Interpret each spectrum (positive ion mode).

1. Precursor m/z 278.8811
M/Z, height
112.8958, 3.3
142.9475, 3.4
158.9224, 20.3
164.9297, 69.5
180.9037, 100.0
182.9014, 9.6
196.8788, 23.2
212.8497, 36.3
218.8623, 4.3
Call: Reads as inorganic or metal-containing ion. Estimated probability 0.80. Retention time: 12 s.

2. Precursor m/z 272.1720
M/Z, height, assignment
70.0660, 100.0, C4H8N+
84.0820, 12.2, C5H10N+
98.0605, 28.4, C5H8NO+
110.0721, 44.3, C5H8N3+
112.0872, 75.5, C5H10N3+
115.0867, 9.4, C5H11N2O+
116.0710, 98.1, C5H10NO2+
120.0805, 11.6, C8H10N+
156.0779, 9.6, C6H10N3O2+
157.1087, 15.4, C6H13N4O+
158.0927, 35.3, C6H12N3O2+
175.1194, 98.1, C6H15N4O2+ loss of C5H7NO
195.1138, 32.8, C10H15N2O2+ loss of CH7N3O
196.0965, 22.1, 
213.1230, 58.2, 
238.1199, 14.9, 
255.1456, 52.4, C11H19N4O3+ loss of NH3
272.1718, 65.4, C11H22N5O3+ (precursor)
Call: [M+H]+ of C11H21N5O3; probably Prolylarginine, N=C(N)NCCCC(NC(=O)C1CCCN1)C(=O)O or a near isomer. Estimated probability 0.74. Retention time: 17 s.
Chance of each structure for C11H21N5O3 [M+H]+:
  NC(N)=NCCCC(N)C(=O)N1CCCC1C(=O)O (21%)
  Prolylarginine, N=C(N)NCCCC(NC(=O)C1CCCN1)C(=O)O (6%)
  other (73%)

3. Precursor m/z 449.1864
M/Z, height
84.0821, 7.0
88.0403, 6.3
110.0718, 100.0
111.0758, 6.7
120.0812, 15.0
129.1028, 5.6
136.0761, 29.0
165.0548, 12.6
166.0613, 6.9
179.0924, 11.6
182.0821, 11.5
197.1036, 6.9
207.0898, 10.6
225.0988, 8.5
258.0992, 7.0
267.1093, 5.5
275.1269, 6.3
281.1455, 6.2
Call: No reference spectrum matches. No confident formula. Small ions: 88.0403 C3H6NO2+, 84.0821 C5H10N+. Retention time: 21 s.

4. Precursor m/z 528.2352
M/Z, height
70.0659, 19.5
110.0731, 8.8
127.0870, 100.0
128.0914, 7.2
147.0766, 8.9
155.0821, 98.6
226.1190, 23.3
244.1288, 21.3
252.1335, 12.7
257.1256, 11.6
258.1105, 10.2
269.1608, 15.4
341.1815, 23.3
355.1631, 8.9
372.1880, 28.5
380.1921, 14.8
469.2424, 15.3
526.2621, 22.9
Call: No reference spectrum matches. No confident formula. Small ions: 70.0659 C4H8N+. Commonly read as 70.0659 (proline immonium), though other structures fit. Retention time: 31 s.

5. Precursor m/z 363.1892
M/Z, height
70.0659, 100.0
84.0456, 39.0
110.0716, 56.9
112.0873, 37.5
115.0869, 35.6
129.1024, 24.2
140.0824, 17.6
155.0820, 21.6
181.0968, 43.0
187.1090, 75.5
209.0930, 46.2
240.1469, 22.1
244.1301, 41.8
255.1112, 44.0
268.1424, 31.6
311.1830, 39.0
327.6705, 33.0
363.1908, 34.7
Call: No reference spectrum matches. No confident formula. Small ions: 115.0869 C5H11N2O+, 84.0456 C4H6NO+, 70.0659 C4H8N+. Commonly read as 84.0456 (glutamate or glutamine fragment), 70.0659 (proline immonium), though other structures fit. Retention time: 49 s.

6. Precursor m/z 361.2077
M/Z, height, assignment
70.0659, 65.4, C4H8N+
84.0452, 29.2, C4H6NO+
84.0815, 21.2, C5H10N+
98.0608, 17.4, C5H8NO+
110.0718, 23.2, C5H8N3+
126.0550, 16.0, C6H8NO2+
127.0872, 66.0, C6H11N2O+
129.1027, 79.3, C6H13N2O+
130.0509, 22.8, C5H8NO3+
147.0766, 41.3, C5H11N2O3+
155.0818, 85.3, C7H11N2O2+
186.1247, 26.2, C8H16N3O2+
209.0928, 19.3, 
226.1192, 58.5, C10H16N3O3+
244.1295, 100.0, C10H18N3O4+
252.1349, 24.5, C12H18N3O3+
283.1758, 17.2, C13H23N4O3+ loss of C2H6O3
349.1870, 16.3, 
Call: Best ion formula, uncertain: C15H29N4O6+. This spectrum alone may not be enough to confirm it. Estimated probability 0.67. Retention time: 58 s.
Chance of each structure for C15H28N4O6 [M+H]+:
  Leu-Gln-Thr, CC(C)CC(N)C(=O)NC(CCC(N)=O)C(=O)NC(C(=O)O)C(C)O (21%)
  Leu-Thr-Gln, CC(C)CC(N)C(=O)NC(C(=O)NC(CCC(N)=O)C(=O)O)C(C)O (3%)
  Ile-Gln-Thr, CCC(C)C(N)C(=O)NC(CCC(N)=O)C(=O)NC(C(=O)O)C(C)O (3%)
  other (73%)

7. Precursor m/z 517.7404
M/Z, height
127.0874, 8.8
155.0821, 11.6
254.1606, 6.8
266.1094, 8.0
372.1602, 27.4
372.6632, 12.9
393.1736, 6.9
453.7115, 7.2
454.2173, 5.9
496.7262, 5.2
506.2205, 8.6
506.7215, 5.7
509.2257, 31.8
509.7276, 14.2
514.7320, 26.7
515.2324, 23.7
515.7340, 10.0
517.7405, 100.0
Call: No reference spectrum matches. No confident formula. Retention time: 90 s.

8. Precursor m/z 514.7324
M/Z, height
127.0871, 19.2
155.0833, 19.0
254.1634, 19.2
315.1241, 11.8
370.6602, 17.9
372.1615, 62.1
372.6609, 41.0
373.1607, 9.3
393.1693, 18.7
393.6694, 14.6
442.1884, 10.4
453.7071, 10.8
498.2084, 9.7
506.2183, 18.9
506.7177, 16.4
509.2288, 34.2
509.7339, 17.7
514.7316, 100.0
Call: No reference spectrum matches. No confident formula. Retention time: 91 s.

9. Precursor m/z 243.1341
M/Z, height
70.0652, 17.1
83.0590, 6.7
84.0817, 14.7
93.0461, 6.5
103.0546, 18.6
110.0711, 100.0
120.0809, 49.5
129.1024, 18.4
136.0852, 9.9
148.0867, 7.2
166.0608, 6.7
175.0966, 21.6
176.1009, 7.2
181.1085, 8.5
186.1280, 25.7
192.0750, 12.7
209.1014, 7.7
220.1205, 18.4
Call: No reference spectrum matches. No confident formula. Small ions: 84.0817 C5H10N+, 70.0652 C4H8N+. Commonly read as 70.0652 (proline immonium), though other structures fit. Retention time: 121 s.

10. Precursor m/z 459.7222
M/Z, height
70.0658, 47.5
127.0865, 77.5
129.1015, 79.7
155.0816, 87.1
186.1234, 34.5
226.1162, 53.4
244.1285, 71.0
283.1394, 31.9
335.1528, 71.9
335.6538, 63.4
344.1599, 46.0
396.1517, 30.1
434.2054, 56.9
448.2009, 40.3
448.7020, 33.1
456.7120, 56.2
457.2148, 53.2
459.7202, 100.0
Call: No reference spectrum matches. No confident formula. Small ions: 70.0658 C4H8N+. Commonly read as 70.0658 (proline immonium), though other structures fit. Retention time: 136 s.

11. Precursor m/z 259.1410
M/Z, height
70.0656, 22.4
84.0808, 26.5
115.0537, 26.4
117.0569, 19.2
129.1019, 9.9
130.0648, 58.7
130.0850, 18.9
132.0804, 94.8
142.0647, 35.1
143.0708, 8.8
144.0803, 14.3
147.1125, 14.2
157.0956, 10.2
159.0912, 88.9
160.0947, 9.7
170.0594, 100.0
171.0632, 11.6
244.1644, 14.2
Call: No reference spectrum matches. No confident formula. Small ions: 84.0808 C5H10N+, 70.0656 C4H8N+. Commonly read as 84.0808 (lysine or pipecolate immonium), 70.0656 (proline immonium), though other structures fit. Retention time: 137 s.

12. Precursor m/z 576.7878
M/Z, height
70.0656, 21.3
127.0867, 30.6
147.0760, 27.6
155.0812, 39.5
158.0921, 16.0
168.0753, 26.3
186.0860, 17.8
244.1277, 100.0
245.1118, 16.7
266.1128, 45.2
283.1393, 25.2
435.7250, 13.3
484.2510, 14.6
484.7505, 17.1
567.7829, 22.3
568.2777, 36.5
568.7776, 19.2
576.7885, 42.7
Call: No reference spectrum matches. No confident formula. Small ions: 147.0760 C5H11N2O3+, 70.0656 C4H8N+. Commonly read as 70.0656 (proline immonium), though other structures fit. Retention time: 146 s.

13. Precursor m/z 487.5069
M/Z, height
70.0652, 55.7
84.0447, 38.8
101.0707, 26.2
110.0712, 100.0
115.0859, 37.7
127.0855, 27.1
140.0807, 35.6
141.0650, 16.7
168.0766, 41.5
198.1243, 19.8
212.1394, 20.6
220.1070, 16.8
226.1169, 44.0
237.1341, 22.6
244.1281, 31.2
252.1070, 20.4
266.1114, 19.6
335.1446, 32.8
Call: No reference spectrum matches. No confident formula. Small ions: 115.0859 C5H11N2O+, 101.0707 C4H9N2O+, 70.0652 C4H8N+. Commonly read as 70.0652 (proline immonium), though other structures fit. Retention time: 147 s.

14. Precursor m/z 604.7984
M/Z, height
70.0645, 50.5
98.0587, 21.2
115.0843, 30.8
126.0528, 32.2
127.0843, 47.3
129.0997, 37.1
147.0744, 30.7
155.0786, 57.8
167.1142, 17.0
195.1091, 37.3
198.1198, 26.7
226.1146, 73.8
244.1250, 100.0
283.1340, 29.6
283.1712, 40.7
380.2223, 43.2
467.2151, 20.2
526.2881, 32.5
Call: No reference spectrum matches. No confident formula. Small ions: 70.0645 C4H8N+. Commonly read as 70.0645 (proline immonium), though other structures fit. Retention time: 166 s.

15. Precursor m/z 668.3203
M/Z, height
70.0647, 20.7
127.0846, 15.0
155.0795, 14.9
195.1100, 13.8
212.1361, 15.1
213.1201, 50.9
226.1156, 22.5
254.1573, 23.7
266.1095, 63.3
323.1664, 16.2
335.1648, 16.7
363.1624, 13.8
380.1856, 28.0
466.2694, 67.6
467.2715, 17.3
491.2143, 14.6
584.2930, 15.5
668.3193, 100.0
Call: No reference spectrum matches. No confident formula. Small ions: 70.0647 C4H8N+. Commonly read as 70.0647 (proline immonium), though other structures fit. Retention time: 167 s.

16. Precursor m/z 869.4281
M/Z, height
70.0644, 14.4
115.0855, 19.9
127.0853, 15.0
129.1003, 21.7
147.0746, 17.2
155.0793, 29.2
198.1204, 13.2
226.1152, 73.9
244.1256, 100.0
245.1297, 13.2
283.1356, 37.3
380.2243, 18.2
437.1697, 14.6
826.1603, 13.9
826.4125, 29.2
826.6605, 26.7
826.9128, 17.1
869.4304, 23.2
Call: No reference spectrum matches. No confident formula. Small ions: 115.0855 C5H11N2O+, 70.0644 C4H8N+. Retention time: 168 s.

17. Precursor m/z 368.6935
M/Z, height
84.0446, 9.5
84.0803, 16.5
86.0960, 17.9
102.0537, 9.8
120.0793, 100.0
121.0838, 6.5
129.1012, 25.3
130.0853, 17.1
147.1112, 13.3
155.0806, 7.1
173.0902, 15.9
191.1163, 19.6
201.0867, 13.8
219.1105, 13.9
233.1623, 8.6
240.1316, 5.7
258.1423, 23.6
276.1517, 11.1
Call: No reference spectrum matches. No confident formula. Small ions: 102.0537 C4H8NO2+, 86.0960 C5H12N+, 84.0803 C5H10N+. Commonly read as 86.0960 (leucine or isoleucine immonium), 84.0803 (lysine or pipecolate immonium), though other structures fit. Retention time: 169 s.

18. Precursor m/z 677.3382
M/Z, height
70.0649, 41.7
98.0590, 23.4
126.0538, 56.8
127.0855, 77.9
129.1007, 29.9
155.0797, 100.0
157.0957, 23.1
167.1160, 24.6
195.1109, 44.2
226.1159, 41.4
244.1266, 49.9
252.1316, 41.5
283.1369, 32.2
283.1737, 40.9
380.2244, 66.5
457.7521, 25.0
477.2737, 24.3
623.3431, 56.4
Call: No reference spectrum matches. No confident formula. Small ions: 70.0649 C4H8N+. Commonly read as 70.0649 (proline immonium), though other structures fit. Retention time: 169 s.

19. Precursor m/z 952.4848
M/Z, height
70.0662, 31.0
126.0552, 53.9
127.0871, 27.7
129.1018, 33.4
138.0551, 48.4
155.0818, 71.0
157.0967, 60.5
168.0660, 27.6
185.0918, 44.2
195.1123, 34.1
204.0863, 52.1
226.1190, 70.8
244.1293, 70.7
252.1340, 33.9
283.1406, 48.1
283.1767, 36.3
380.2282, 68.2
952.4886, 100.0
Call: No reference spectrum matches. No confident formula. Small ions: 70.0662 C4H8N+. Commonly read as 70.0662 (proline immonium), though other structures fit. Retention time: 173 s.

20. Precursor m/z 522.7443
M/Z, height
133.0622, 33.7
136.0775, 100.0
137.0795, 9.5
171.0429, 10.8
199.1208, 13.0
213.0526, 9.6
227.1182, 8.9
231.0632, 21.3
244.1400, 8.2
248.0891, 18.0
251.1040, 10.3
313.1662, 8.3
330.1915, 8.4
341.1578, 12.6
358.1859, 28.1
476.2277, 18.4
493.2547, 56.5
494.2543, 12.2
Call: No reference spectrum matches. No confident formula. Retention time: 175 s.

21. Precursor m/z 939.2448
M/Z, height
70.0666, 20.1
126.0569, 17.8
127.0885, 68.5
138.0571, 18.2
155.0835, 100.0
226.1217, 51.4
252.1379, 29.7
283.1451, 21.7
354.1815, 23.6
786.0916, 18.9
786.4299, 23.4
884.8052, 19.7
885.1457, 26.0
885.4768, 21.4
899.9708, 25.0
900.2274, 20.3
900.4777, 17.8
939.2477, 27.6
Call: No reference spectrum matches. No confident formula. Small ions: 127.0885 C6H11N2O+, 126.0569 C6H8NO2+, 70.0666 C4H8N+. Commonly read as 70.0666 (proline immonium), though other structures fit. Retention time: 178 s.

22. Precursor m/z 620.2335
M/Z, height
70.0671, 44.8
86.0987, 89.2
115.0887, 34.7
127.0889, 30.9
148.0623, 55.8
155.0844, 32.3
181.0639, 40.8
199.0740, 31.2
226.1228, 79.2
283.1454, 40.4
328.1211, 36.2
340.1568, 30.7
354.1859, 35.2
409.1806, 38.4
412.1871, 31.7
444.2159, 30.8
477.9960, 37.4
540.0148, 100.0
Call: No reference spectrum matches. No confident formula. Small ions: 127.0889 C6H11N2O+, 115.0887 C5H11N2O+, 70.0671 C4H8N+. Commonly read as 70.0671 (proline immonium), though other structures fit. Retention time: 180 s.

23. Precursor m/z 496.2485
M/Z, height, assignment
110.0732, 6.0, 
115.0536, 11.3, C9H7+
121.0661, 3.9, 
132.1046, 4.2, 
136.0785, 100.0, 
137.0814, 7.1, 
157.0641, 27.5, 
167.0480, 8.4, 
174.0909, 17.3, 
185.0599, 17.4, C12H9O2+
202.0855, 58.2, 
203.0902, 7.2, 
233.0968, 4.7, C17H13O+
250.1212, 7.8, 
261.0947, 7.1, C18H13O2+
295.1700, 17.0, 
320.1294, 20.7, C20H18NO3+
321.1288, 5.7, C12H21N2O8+
Call: Likely formula C22H33N5O8 ([M+H]+, ion C22H34N5O8+). Class: Polypeptides. This scan alone may not settle the call. Estimated probability 0.83. Retention time: 180 s.
Chance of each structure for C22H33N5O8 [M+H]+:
  CCC(C)C(NC(=O)C(Cc1ccc(O)cc1)NC(=O)C(CC(N)=O)NC(=O)C(N)CO)C(=O)O (in silico) (6%)
  CC(C)CC(NC(=O)C(Cc1ccc(O)cc1)NC(=O)C(CC(N)=O)NC(=O)C(N)CO)C(=O)O (in silico) (4%)
  other (90%)

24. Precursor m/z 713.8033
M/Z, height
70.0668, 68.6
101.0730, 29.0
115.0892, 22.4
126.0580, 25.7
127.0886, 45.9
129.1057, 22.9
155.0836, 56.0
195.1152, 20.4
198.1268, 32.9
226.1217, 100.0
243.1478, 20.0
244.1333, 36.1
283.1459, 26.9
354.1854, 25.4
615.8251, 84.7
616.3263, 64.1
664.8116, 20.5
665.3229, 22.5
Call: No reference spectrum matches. No confident formula. Mass differences fit H3PO4 to 615.8251. Small ions: 127.0886 C6H11N2O+, 101.0730 C4H9N2O+, 70.0668 C4H8N+. Commonly read as 70.0668 (proline immonium), though other structures fit. Retention time: 181 s.

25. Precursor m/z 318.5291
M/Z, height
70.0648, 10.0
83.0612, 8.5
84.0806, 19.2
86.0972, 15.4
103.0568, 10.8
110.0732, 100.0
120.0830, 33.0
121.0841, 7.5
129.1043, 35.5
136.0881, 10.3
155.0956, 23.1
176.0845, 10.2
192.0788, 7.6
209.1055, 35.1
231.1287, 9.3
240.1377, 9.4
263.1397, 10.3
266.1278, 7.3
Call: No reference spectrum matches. No confident formula. Small ions: 86.0972 C5H12N+, 84.0806 C5H10N+, 83.0612 C4H7N2+, 70.0648 C4H8N+. Commonly read as 86.0972 (leucine or isoleucine immonium), 84.0806 (lysine or pipecolate immonium), though other structures fit. Retention time: 182 s.

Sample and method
Organism or sample type: Homo sapiens
Acquired on: maXis
This injection: material: saliva; extract: methanol; time: time point 7
Dataset: SEED - Saliva Metabolomics
